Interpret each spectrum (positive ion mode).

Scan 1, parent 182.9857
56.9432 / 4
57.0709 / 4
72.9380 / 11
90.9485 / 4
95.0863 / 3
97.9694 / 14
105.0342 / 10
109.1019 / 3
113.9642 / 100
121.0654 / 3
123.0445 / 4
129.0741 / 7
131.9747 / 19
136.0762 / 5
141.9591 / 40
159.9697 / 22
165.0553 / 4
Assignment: Likely inorganic or metal-containing ion. Estimated probability 0.80. tR 7.8 min.

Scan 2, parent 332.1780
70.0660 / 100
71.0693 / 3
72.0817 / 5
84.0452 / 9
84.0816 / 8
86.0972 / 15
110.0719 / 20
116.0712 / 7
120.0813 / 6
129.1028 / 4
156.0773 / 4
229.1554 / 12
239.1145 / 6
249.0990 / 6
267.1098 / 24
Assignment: Small ions: 120.0813 C8H10N+, 116.0712 C5H10NO2+, 110.0719 C5H8N3+, 86.0972 C5H12N+, 84.0816 C5H10N+, 84.0452 C4H6NO+, 72.0817 C4H10N+, 70.0660 C4H8N+. No formula scored well. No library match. tR 7.8 min.

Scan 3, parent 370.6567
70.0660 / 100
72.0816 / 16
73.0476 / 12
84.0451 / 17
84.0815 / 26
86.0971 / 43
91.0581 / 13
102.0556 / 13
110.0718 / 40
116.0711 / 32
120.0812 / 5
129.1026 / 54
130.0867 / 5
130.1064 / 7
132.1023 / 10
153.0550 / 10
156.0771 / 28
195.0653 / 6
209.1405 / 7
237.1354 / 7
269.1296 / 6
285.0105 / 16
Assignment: Small ions: 156.0771 C6H10N3O2+, 130.0867 C6H12NO2+, 120.0812 C8H10N+, 116.0711 C5H10NO2+, 110.0718 C5H8N3+, 102.0556 C4H8NO2+, 86.0971 C5H12N+, 84.0815 C5H10N+, 84.0451 C4H6NO+, 72.0816 C4H10N+, 70.0660 C4H8N+. No formula scored well. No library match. tR 7.8 min.

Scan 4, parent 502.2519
70.0660 / 100 <C4H8N+>
72.0817 / 15 <C4H10N+>
84.0452 / 20 <C4H6NO+>
84.0815 / 16 <C5H10N+>
86.0972 / 45 <C5H12N+>
102.0556 / 15 <C4H8NO2+>
110.0719 / 20 <C5H8N3+>
116.0711 / 19 <C5H10NO2+>
127.0870 / 12 <C6H11N2O+>
130.0503 / 21 <C5H8NO3+>
147.0768 / 16 <C5H11N2O3+>
155.0819 / 16 <C7H11N2O2+>
185.0925 / 12 <C8H13N2O3+>
187.0718 / 14 <C7H11N2O4+>
203.1031 / 13 <C8H15N2O4+>
213.0876 / 60 <C9H13N2O4+>
227.1028 / 15 <C10H15N2O4+>
270.1091 / 41 <C11H16N3O5+>
314.1353 / 19 <C13H20N3O6+>
332.1459 / 52 <C13H22N3O7+>
371.1571 / 14 <C15H23N4O7+>
389.1676 / 26 <C15H25N4O8+>
Assignment: Ion formula probably C21H36N5O9+. The call may need more than this one scan. Estimated probability 0.60. tR 7.9 min.

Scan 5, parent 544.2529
70.0660 / 48 <C4H8N+>
72.0817 / 8 <C4H10N+>
84.0452 / 6 <C4H6NO+>
84.0816 / 7 <C5H10N+>
86.0972 / 8 <C5H12N+>
101.0715 / 3
102.0556 / 3
110.0719 / 12 <C5H8N3+>
116.0712 / 23 <C5H10NO2+>
129.1027 / 5 <C6H13N2O+>
138.0556 / 3
195.0771 / 34 <C9H11N2O3+>
213.1240 / 100 <C10H17N2O3+>
219.0983 / 7 <C8H15N2O5+>
304.1414 / 42
316.1515 / 10 <C13H22N3O6+>
332.1365 / 32 <C15H18N5O4+>
Assignment: Ion formula probably C25H34N7O7+. Estimated probability 0.69. tR 7.8 min.

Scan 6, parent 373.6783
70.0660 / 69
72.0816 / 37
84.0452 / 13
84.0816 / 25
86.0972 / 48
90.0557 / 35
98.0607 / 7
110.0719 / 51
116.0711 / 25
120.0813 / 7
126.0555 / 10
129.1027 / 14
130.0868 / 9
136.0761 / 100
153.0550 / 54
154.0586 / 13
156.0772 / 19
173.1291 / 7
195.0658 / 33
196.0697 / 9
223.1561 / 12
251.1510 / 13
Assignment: Small ions: 156.0772 C6H10N3O2+, 130.0868 C6H12NO2+, 126.0555 C6H8NO2+, 120.0813 C8H10N+, 116.0711 C5H10NO2+, 110.0719 C5H8N3+, 98.0607 C5H8NO+, 90.0557 C3H8NO2+, 86.0972 C5H12N+, 84.0816 C5H10N+, 84.0452 C4H6NO+, 72.0816 C4H10N+, 70.0660 C4H8N+. No formula scored well. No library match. tR 7.8 min.

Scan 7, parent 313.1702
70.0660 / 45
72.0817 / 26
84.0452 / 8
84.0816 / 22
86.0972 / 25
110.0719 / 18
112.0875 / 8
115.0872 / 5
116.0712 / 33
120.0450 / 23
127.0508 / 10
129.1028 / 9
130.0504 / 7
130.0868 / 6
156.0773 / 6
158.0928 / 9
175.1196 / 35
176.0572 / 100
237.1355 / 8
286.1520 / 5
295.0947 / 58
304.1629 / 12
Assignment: Small ions: 158.0928 C6H12N3O2+, 156.0773 C6H10N3O2+, 130.0868 C6H12NO2+, 129.1028 C6H13N2O+, 127.0508 C5H7N2O2+, 116.0712 C5H10NO2+, 112.0875 C5H10N3+, 110.0719 C5H8N3+, 86.0972 C5H12N+, 84.0816 C5H10N+, 84.0452 C4H6NO+, 72.0817 C4H10N+, 70.0660 C4H8N+. No formula scored well. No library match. tR 7.9 min.

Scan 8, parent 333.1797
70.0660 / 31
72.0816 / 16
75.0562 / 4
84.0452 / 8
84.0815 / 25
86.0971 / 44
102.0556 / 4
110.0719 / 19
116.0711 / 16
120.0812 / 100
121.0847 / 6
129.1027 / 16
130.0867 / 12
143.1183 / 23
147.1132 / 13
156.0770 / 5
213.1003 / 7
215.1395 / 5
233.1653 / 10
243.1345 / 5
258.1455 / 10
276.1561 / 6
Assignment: Small ions: 147.1132 C6H15N2O2+, 120.0812 C8H10N+, 116.0711 C5H10NO2+, 110.0719 C5H8N3+, 86.0971 C5H12N+, 84.0815 C5H10N+, 84.0452 C4H6NO+, 72.0816 C4H10N+, 70.0660 C4H8N+. No formula scored well. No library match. tR 7.8 min.

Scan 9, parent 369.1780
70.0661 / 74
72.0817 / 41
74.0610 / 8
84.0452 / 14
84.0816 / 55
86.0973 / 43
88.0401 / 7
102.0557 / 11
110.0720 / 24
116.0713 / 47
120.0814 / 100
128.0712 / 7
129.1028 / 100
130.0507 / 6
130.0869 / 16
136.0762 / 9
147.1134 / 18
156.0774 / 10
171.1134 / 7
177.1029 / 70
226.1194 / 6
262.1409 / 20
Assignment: Small ions: 156.0774 C6H10N3O2+, 147.1134 C6H15N2O2+, 130.0869 C6H12NO2+, 130.0507 C5H8NO3+, 129.1028 C6H13N2O+, 128.0712 C6H10NO2+, 120.0814 C8H10N+, 116.0713 C5H10NO2+, 102.0557 C4H8NO2+, 88.0401 C3H6NO2+, 86.0973 C5H12N+, 84.0816 C5H10N+, 84.0452 C4H6NO+, 74.0610 C3H8NO+, 72.0817 C4H10N+, 70.0661 C4H8N+. Tentative formulas, best first: C16H25N4O6+, score 0.13. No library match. tR 7.9 min.

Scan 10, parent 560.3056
70.0660 / 14 <C4H8N+>
72.0816 / 67 <C4H10N+>
86.0971 / 81 <C5H12N+>
129.1027 / 23 <C6H13N2O+>
157.0976 / 11 <C7H13N2O2+>
159.0768 / 31 <C6H11N2O3+>
171.1132 / 14 <C8H15N2O2+>
172.0721 / 12 <C6H10N3O3+>
177.0874 / 13 <C6H13N2O4+>
186.1242 / 10 <C8H16N3O2+>
214.1192 / 11 <C9H16N3O3+>
225.1600 / 22 <C12H21N2O2+>
228.1347 / 10 <C10H18N3O3+>
243.1456 / 100 <C10H19N4O3+>
257.1614 / 19 <C11H21N4O3+>
258.1453 / 14 <C11H20N3O4+>
271.1407 / 80
285.1565 / 39
300.1675 / 15
311.2083 / 11
339.2035 / 19
356.2299 / 47
Assignment: Ion formula probably C23H42N7O9+. The call may need more than this one scan. Estimated probability 0.63. tR 7.9 min.

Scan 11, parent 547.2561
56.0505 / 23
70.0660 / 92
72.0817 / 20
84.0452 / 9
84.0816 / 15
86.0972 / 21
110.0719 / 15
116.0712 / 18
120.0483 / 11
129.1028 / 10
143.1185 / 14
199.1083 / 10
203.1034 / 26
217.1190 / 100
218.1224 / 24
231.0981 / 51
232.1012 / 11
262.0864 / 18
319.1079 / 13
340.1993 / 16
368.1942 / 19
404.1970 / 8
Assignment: Small ions: 143.1185 C7H15N2O+, 129.1028 C6H13N2O+, 116.0712 C5H10NO2+, 110.0719 C5H8N3+, 86.0972 C5H12N+, 84.0816 C5H10N+, 84.0452 C4H6NO+, 72.0817 C4H10N+, 70.0660 C4H8N+, 56.0505 C3H6N+. No formula scored well. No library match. tR 7.9 min.

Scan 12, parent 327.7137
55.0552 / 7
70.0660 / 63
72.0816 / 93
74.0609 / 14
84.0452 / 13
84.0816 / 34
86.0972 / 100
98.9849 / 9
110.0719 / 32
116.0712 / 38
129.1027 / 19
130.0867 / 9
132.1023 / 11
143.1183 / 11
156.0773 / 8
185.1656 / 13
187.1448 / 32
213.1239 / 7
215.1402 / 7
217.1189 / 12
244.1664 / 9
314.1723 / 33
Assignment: Small ions: 116.0712 C5H10NO2+, 110.0719 C5H8N3+, 86.0972 C5H12N+, 84.0816 C5H10N+, 84.0452 C4H6NO+, 74.0609 C3H8NO+, 72.0816 C4H10N+, 70.0660 C4H8N+, 55.0552 C4H7+. No formula scored well. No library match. tR 7.8 min.

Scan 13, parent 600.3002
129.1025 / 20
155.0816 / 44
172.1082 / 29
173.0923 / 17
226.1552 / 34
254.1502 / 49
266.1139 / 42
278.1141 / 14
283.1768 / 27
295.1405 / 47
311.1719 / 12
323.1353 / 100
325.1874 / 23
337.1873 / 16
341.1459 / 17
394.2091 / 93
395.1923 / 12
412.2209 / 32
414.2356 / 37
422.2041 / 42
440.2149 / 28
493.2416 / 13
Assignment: Small ions: 173.0923 C7H13N2O3+, 172.1082 C7H14N3O2+. No formula scored well. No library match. tR 7.9 min.

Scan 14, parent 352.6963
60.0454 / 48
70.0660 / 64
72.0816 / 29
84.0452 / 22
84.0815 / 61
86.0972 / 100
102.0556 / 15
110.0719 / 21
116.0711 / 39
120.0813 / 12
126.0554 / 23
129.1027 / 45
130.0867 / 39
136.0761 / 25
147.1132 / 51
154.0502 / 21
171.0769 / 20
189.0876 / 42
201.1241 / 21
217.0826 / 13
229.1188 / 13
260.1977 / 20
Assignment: Small ions: 147.1132 C6H15N2O2+, 129.1027 C6H13N2O+, 126.0554 C6H8NO2+, 120.0813 C8H10N+, 116.0711 C5H10NO2+, 110.0719 C5H8N3+, 102.0556 C4H8NO2+, 86.0972 C5H12N+, 84.0815 C5H10N+, 84.0452 C4H6NO+, 72.0816 C4H10N+, 70.0660 C4H8N+, 60.0454 C2H6NO+. No formula scored well. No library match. tR 7.8 min.

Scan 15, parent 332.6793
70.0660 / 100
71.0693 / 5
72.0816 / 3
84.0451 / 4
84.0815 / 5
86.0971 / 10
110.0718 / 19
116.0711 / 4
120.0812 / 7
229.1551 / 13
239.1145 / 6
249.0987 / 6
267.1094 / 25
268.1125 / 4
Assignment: Small ions: 120.0812 C8H10N+, 110.0718 C5H8N3+, 86.0971 C5H12N+, 70.0660 C4H8N+. No formula scored well. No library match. tR 7.9 min.

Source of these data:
Source: Mus musculus
Instrument: Q-Exactive
Study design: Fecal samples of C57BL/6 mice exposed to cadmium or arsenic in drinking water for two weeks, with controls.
Sample: strain: C57BL/6; material: feces; time: 2 weeks exposure; method: nanoLC Q-Exactive positive DDA; medium: drinking water
Project: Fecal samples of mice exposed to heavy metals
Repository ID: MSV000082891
